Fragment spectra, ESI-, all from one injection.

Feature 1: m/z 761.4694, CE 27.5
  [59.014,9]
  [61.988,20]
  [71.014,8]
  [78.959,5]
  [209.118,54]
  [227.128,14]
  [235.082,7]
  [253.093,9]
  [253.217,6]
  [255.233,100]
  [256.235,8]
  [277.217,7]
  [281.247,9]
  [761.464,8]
Small ions: 71.014 C3H3O2-, 59.014 C2H3O2-. No confident formula. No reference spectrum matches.

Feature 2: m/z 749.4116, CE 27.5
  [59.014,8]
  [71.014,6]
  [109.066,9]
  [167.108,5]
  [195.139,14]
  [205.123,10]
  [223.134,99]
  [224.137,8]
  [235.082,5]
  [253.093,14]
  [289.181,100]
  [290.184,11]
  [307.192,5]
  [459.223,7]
Main product ions: 289.181 C18H25O3-, 253.093 C9H17O8-, 223.134 C13H19O3-, 195.139 C12H19O2-. Tentative composition C40H61O13-. Confidence 0.63.

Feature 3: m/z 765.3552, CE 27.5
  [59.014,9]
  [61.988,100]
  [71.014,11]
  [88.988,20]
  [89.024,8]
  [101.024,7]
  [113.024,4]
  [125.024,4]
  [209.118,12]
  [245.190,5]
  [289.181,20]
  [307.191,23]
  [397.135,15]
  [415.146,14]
Fragments: 307.191 C18H27O4-, 289.181 C18H25O3-, 88.988 C2HO4-. Tentative composition C35H57O18-. Confidence 0.63.

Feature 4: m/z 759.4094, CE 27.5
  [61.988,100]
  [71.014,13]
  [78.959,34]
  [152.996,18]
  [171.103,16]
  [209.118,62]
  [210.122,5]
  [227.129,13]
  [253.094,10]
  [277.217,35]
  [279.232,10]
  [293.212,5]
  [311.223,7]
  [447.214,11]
Small ions: 171.103 C9H15O3-, 71.014 C3H3O2-. No confident formula. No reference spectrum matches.

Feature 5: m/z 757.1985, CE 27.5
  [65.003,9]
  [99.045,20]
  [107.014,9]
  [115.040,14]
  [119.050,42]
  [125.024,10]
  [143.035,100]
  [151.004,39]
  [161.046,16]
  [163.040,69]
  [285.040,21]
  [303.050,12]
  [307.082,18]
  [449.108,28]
Fragment formulas: 449.108 C21H21O11-, 163.040 C9H7O3-, 143.035 C6H7O4-, 119.050 C8H7O-. Ion C36H37O18-, likely [M-H]- of C36H38O18; structure open. Confidence 0.80.

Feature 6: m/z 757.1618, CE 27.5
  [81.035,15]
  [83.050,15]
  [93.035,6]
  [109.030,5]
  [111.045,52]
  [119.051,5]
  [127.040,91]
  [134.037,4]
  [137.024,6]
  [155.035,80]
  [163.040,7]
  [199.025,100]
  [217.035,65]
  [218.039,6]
Small ions: 155.035 C7H7O4-, 127.040 C6H7O3-, 111.045 C6H7O2-, 93.035 C6H5O-, 83.050 C5H7O-, 81.035 C5H5O-. No confident formula. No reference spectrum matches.

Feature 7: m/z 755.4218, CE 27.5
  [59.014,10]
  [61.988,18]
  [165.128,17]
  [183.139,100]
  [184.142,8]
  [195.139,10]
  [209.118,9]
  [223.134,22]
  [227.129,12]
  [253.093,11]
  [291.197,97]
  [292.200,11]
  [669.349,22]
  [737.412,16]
Neutral losses: H2O to 737.412. Main product ions: 669.349 C34H53O13-, 291.197 C18H27O3-, 223.134 C13H19O3-, 183.139 C11H19O2-. Tentative composition C39H63O14-. Confidence 0.66.

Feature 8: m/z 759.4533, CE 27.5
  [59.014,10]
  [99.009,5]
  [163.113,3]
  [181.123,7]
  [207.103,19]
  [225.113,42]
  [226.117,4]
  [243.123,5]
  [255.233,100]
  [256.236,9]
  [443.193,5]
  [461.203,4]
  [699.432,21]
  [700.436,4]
Neutral losses: C2H4O2 to 699.432. Main product ions: 699.432 C37H63O12-, 255.233 C16H31O2-, 225.113 C12H17O4-. Ion C39H67O14-, likely [M+CH3COO]- of C37H64O12; structure open. Confidence 0.75.

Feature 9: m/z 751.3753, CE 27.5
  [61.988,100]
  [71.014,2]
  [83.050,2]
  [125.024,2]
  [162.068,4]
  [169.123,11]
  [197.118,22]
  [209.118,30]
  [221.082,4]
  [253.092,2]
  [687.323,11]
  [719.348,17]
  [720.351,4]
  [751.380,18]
Neutral losses: CH4O to 719.348. Fragments: 719.348 C34H55O16-, 687.323 C33H51O15-, 221.082 C12H13O4-, 209.118 C12H17O3-, 197.118 C11H17O3-, 169.123 C10H17O2-. Tentative composition C35H59O17-.

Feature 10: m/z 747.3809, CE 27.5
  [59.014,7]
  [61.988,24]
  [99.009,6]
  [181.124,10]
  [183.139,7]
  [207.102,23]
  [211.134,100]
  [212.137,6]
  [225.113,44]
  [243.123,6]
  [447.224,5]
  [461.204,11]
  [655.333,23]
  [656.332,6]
Fragment formulas: 655.333 C33H51O13-, 225.113 C12H17O4-, 211.134 C12H19O3-, 207.102 C12H15O3-. Tentative composition C36H59O16-. Confidence 0.63.

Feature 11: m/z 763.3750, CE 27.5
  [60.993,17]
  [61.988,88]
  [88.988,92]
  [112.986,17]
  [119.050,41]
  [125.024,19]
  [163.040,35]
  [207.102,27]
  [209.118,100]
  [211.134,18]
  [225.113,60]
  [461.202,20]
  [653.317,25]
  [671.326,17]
Small ions: 125.024 C6H5O3-. No confident formula. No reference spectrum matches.

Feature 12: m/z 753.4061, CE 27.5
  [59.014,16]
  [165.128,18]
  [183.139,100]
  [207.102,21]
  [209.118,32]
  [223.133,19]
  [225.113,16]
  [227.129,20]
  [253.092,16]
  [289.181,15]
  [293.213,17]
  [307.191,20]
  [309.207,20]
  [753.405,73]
Assigned ions: 209.118 C12H17O3-, 183.139 C11H19O2-. Tentative composition C39H61O14-. Confidence 0.81.

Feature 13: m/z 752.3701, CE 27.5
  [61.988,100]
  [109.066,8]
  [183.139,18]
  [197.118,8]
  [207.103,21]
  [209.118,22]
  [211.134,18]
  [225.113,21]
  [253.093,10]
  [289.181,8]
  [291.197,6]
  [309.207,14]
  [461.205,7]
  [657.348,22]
Small ions: 109.066 C7H9O-. Ranked ion formulas (unconfirmed): C34H58NO17- (97% of fragment height). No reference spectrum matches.

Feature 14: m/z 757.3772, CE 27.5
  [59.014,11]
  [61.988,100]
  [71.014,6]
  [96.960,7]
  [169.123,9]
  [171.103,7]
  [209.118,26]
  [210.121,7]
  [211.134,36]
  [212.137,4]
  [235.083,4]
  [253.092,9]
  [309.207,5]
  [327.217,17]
Peaks explained: 327.217 C18H31O5-, 253.092 C9H17O8-, 211.134 C12H19O3-, 209.118 C12H17O3-, 169.123 C10H17O2-, 59.014 C2H3O2-. Tentative composition C35H62ClO15-.

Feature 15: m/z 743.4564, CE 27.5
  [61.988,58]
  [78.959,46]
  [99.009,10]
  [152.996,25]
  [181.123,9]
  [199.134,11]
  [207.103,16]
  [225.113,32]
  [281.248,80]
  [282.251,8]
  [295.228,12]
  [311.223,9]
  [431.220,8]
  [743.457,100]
Small ions: 99.009 C4H3O3-. No confident formula. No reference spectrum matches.

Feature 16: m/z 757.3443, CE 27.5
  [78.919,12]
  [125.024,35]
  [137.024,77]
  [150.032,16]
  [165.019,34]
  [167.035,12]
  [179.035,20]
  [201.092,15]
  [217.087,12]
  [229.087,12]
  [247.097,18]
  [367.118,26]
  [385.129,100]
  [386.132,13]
Ranked ion formulas (unconfirmed): C40H53O14- (96% of fragment height). The first would be C40H54O14 as [M-H]-. Under C40H53O14-: fragments: 385.129 C21H21O7-, 137.024 C7H5O3-. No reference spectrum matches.

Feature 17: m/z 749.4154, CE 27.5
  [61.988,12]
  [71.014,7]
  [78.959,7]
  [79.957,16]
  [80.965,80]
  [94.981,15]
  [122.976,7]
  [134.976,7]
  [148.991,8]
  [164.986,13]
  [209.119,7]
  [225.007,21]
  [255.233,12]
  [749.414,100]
Assigned ions: 225.007 C6H9O7S-, 94.981 CH3O3S-, 80.965 HO3S-. Tentative composition C37H65O13S-. Confidence 0.56.

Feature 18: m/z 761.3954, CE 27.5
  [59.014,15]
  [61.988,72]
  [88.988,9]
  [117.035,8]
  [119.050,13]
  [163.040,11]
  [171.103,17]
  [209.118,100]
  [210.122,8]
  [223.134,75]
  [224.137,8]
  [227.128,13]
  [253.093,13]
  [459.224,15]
Small ions: 171.103 C9H15O3-, 59.014 C2H3O2-. No confident formula. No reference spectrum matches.

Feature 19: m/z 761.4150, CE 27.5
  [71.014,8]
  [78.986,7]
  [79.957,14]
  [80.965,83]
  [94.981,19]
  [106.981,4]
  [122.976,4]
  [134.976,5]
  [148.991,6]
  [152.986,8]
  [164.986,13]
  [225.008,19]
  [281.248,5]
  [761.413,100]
Fragments: 225.008 C6H9O7S-, 164.986 C4H5O5S-, 94.981 CH3O3S-, 80.965 HO3S-. A weak lead: SQDG 29:3;O, C38H66O13S, [M-H]-. Confidence 0.56.

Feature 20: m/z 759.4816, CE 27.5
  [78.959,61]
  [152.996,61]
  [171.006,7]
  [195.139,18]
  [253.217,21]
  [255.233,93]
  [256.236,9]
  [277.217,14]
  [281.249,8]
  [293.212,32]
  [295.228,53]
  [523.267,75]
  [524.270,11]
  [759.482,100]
Assigned ions: 523.267 C24H44O10P-, 295.228 C18H31O3-, 293.212 C18H29O3-, 255.233 C16H31O2-, 152.996 C3H6O5P-, 78.959 O3P-. Ion C40H72O11P-, likely [M-H]- of C40H73O11P; structure open. Class: Glycerophospholipids. Confidence 0.96.

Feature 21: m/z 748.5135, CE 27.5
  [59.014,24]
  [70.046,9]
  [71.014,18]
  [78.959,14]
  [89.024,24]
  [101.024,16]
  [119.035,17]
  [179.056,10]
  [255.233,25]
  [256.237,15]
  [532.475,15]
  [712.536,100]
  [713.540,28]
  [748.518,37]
Neutral losses: HCl to 712.536. Assigned ions: 712.536 C40H74NO9-, 255.233 C16H31O2-, 119.035 C4H7O4-, 89.024 C3H5O3-, 71.014 C3H3O2-, 59.014 C2H3O2-. A weak lead: HexCer 34:2;O3, C40H75NO9, [M+Cl]-. Confidence 0.52.

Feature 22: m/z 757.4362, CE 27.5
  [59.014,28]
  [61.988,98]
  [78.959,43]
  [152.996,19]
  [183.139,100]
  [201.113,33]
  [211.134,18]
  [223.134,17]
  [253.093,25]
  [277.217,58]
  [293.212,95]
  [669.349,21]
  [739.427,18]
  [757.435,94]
Neutral losses: H2O to 739.427. Small ions: 59.014 C2H3O2-. No confident formula. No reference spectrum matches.

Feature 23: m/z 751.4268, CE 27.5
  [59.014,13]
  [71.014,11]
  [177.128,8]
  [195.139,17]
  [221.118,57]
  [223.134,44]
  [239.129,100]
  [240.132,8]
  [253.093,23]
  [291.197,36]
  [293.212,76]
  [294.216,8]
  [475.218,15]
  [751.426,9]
Ranked ion formulas (unconfirmed): C40H63O13- (93% of fragment height). Under C40H63O13-: main product ions: 293.212 C18H29O3-, 291.197 C18H27O3-, 253.093 C9H17O8-, 239.129 C13H19O4-, 223.134 C13H19O3-, 221.118 C13H17O3-. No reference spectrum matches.

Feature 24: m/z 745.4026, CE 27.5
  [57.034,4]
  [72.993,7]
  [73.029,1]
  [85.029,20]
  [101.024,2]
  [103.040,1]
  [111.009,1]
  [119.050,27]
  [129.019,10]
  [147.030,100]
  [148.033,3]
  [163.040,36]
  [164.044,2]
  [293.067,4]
Ranked ion formulas (unconfirmed): C37H61O15- (91% of fragment height); C38H57N4O11- (91% of fragment height). Under C37H61O15-: fragment formulas: 163.040 C9H7O3-, 147.030 C5H7O5-, 119.050 C8H7O-, 85.029 C4H5O2-. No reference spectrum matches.

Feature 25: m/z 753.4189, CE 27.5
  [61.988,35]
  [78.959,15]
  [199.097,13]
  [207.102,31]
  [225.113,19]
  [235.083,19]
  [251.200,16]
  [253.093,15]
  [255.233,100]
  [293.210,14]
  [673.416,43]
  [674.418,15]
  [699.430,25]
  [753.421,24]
No confident formula. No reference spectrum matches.

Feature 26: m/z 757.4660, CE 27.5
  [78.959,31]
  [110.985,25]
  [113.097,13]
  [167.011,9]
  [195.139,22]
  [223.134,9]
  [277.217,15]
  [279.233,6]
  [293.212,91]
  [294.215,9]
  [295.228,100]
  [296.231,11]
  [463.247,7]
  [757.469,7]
Fragments: 295.228 C18H31O3-, 293.212 C18H29O3-, 110.985 CH4O4P-, 78.959 O3P-. Tentative composition C40H70O11P-.

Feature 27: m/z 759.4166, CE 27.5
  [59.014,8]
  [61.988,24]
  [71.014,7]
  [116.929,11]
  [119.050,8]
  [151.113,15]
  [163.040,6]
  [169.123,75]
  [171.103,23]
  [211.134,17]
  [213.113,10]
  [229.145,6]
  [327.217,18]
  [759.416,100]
Small ions: 171.103 C9H15O3-, 169.123 C10H17O2-, 151.113 C10H15O-, 71.014 C3H3O2-, 59.014 C2H3O2-. No confident formula. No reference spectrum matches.

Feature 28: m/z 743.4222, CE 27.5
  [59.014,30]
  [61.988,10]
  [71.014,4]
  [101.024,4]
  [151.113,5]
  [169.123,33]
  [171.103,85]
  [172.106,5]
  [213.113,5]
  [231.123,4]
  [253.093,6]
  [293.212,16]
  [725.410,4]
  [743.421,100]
Small ions: 171.103 C9H15O3-, 169.123 C10H17O2-, 151.113 C10H15O-, 71.014 C3H3O2-, 59.014 C2H3O2-. No confident formula. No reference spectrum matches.

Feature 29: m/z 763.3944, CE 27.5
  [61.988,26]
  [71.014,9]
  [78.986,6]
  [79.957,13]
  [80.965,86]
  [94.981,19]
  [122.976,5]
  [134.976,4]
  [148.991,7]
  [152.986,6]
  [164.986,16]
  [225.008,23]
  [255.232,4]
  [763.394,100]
Peaks explained: 225.008 C6H9O7S-, 94.981 CH3O3S-, 80.965 HO3S-. Tentative composition C37H63O14S-. Confidence 0.60.

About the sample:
Species named by the depositors: Saraca dives
Instrument: Q Exactive
Study: Reference metabolome of Saraca dives, several tissues, redundant spectra removed
